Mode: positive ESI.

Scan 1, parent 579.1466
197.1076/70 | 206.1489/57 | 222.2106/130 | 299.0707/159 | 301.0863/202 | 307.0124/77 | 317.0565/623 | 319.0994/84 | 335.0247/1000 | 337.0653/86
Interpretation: Formula candidates: C25H27N2O14+ (score 0.23, explains 79%). Eluted at 108 s.

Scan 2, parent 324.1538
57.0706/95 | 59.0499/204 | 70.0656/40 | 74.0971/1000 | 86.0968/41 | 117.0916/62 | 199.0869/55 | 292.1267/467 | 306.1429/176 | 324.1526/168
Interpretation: Neutral losses: H2O to 306.1429. Low-mass fragments fit 117.0916 C6H13O2+. Eluted at 112 s.

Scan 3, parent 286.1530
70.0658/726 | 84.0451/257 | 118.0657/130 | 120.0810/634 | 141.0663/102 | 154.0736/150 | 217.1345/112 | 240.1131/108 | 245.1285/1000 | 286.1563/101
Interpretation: Low-mass fragments fit 141.0663 C6H9N2O2+, 120.0810 C8H10N+, 118.0657 C8H8N+. Often a marker: 120.0810 (phenylalanine immonium); isomers are possible. Eluted at 106 s.

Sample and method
Source: Bacillus subtilis
This injection: treatment: sulfadimethoxine
Study: ChemProp2-Xenobiotic Metabolism
